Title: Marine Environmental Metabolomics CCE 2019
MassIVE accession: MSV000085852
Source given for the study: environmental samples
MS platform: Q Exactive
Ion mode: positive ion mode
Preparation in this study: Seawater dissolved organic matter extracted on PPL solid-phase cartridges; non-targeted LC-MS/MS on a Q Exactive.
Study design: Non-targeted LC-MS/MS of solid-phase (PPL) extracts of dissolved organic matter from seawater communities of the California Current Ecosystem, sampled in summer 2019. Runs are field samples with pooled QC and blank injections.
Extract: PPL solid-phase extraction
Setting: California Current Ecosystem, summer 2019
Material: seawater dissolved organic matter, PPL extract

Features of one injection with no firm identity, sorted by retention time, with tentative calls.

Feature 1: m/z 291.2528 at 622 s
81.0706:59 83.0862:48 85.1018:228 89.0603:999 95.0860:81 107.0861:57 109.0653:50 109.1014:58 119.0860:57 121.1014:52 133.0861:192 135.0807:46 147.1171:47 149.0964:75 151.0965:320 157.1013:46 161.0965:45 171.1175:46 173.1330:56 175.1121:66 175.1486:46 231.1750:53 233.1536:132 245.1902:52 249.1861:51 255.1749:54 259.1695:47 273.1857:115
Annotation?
Ion C16H35O4+, likely [M+H]+ of C16H34O4; structure open. A better scan would help confirm this.
Candidates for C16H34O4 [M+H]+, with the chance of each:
- 2-[2-(2-decoxyethoxy)ethoxy]ethanol, CCCCCCCCCCOCCOCCOCCO 0.34
- something else 0.66
Peaks:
- 81.0706 C6H9+
- 83.0862 C6H11+
- 85.1018 C6H13+
- 95.0860 C7H11+
- 107.0861 C8H11+
- 109.0653 C7H9O+
- 109.1014 C8H13+
- 119.0860 C9H11+
- 121.1014 C9H13+
- 147.1171 C11H15+
- 151.0965 C6H15O4+
- 175.1486 C13H19+

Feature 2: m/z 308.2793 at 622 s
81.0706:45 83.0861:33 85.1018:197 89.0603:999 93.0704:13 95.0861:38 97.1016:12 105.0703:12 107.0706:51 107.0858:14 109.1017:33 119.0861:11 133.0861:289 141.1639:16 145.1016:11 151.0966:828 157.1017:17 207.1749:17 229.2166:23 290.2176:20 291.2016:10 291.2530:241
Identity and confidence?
Tentatively 2-[2-(2-decoxyethoxy)ethoxy]ethanol, CCCCCCCCCCOCCOCCOCCO or a related isomer (C16H34O4, [M+NH4]+). Likely class: Organooxygen compounds.
Candidates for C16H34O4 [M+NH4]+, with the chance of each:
- 2-[2-(2-decoxyethoxy)ethoxy]ethanol, CCCCCCCCCCOCCOCCOCCO 0.56
- 2-[2-[2-(8-methylnonoxy)ethoxy]ethoxy]ethanol, CC(C)CCCCCCCOCCOCCOCCO 0.11
- something else 0.33
Peaks:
- 81.0706 C6H9+
- 85.1018 C6H13+
- 107.0706 C4H11O3+
- 151.0966 C6H15O4+
- 291.2530 C16H35O4+

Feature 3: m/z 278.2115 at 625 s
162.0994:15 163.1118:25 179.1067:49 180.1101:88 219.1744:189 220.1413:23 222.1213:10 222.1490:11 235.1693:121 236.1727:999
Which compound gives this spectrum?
Ion formula probably C17H28NO2+.

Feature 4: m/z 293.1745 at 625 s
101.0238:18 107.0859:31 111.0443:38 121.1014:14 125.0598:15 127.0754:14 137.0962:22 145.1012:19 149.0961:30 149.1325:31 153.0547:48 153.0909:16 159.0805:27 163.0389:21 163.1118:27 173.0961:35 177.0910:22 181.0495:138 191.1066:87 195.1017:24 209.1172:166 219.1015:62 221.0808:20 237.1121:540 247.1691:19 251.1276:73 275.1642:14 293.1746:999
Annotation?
Ion C17H25O4+, likely [M+H]+ of C17H24O4; structure open.
Peaks:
- 107.0859 C8H11+
- 111.0443 C6H7O2+
- 137.0962 C9H13O+
- 149.0961 C10H13O+
- 149.1325 C11H17+
- 153.0547 C8H9O3+
- 159.0805 C11H11O+
- 163.1118 C11H15O+
- 177.0910 C11H13O2+
- 181.0495 C9H9O4+
- 191.1066 C12H15O2+
- 195.1017 C11H15O3+
- 209.1172 C12H17O3+
- 219.1015 C13H15O3+
- 237.1121 C13H17O4+
- 293.1746 C17H25O4+ (precursor)

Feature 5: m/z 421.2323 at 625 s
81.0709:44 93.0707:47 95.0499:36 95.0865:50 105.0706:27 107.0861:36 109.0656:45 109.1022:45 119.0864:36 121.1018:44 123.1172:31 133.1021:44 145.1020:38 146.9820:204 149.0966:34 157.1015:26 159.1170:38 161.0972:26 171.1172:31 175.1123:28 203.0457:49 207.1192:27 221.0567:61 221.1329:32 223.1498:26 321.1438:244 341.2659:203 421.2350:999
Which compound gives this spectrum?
[M+Na]+ of C18H39O7P; probably Tri(butoxyethyl)phosphate, CCCCOCCOP(=O)(OCCOCCCC)OCCOCCCC or a near isomer.
Candidates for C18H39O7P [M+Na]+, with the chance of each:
- Tri(butoxyethyl)phosphate, CCCCOCCOP(=O)(OCCOCCCC)OCCOCCCC 0.31
- tris(6-hydroxyhexyl) phosphate, O=P(OCCCCCCO)(OCCCCCCO)OCCCCCCO 0.14
- tris[2-(2-methylpropoxy)ethyl] phosphate, CC(C)COCCOP(=O)(OCCOCC(C)C)OCCOCC(C)C 0.05
- something else 0.50
Peaks:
- 81.0709 C6H9+
- 93.0707 C7H9+
- 95.0499 C6H7O+
- 95.0865 C7H11+
- 105.0706 C8H9+
- 107.0861 C8H11+
- 109.0656 C7H9O+
- 109.1022 C8H13+
- 119.0864 C9H11+
- 121.1018 C9H13+
- 123.1172 C9H15+
- 133.1021 C10H13+
- 146.9820 C2H5NaO4P+
- 149.0966 C10H13O+
- 159.1170 C12H15+
- 161.0972 C11H13O+
- 171.1172 C13H15+
- 175.1123 C12H15O+
- 203.0457 C6H13NaO4P+
- 221.0567 C6H15NaO5P+
- 223.1498 C17H19+
- 321.1438 C12H27NaO6P+
- 421.2350 C18H39NaO7P+ (precursor)

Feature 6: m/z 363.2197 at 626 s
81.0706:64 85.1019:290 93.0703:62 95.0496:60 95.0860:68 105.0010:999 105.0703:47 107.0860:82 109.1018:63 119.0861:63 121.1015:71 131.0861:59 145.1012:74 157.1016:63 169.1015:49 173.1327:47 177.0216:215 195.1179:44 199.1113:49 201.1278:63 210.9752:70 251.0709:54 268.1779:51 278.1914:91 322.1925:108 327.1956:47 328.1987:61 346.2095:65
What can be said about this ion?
Ion C18H35O5S+, likely [M+H]+ of C18H34O5S; structure open. A better scan would help confirm this.
Peaks:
- 81.0706 C6H9+
- 85.1019 C6H13+
- 93.0703 C7H9+
- 95.0496 C6H7O+
- 95.0860 C7H11+
- 105.0010 C3H5O2S+
- 105.0703 C8H9+
- 107.0860 C8H11+
- 109.1018 C8H13+
- 119.0861 C9H11+
- 121.1015 C9H13+
- 131.0861 C10H11+
- 169.1015 C13H13+
- 173.1327 C13H17+
- 177.0216 C6H9O4S+
- 195.1179 C15H15+

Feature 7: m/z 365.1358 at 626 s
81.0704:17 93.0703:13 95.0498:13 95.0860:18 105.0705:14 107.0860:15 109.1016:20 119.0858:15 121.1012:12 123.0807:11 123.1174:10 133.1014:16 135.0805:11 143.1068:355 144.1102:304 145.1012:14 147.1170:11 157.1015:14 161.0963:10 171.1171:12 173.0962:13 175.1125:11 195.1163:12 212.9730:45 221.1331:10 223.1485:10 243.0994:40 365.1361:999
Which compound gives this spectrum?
Ion C20H22NaO5+, likely [M+Na]+ of C20H22O5; structure open.
Peaks:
- 81.0704 C6H9+
- 95.0860 C7H11+
- 107.0860 C8H11+
- 109.1016 C8H13+
- 119.0858 C9H11+
- 133.1014 C10H13+
- 143.1068 C8H15O2+
- 243.0994 C13H16NaO3+
- 365.1361 C20H22NaO5+ (precursor)

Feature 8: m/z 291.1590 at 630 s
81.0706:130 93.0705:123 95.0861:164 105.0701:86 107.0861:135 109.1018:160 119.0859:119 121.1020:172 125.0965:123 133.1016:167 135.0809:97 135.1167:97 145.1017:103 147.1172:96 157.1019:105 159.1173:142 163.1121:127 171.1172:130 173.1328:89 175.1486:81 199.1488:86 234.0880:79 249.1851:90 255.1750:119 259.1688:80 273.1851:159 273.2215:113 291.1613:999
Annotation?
Ion C17H23O4+, likely [M+H]+ of C17H22O4; structure open.
Peaks:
- 81.0706 C6H9+
- 93.0705 C7H9+
- 95.0861 C7H11+
- 105.0701 C8H9+
- 107.0861 C8H11+
- 109.1018 C8H13+
- 119.0859 C9H11+
- 121.1020 C9H13+
- 125.0965 C8H13O+
- 133.1016 C10H13+
- 135.0809 C9H11O+
- 135.1167 C10H15+
- 147.1172 C11H15+
- 159.1173 C12H15+
- 163.1121 C11H15O+
- 171.1172 C13H15+
- 173.1328 C13H17+
- 175.1486 C13H19+
- 199.1488 C15H19+
- 291.1613 C17H23O4+ (precursor)
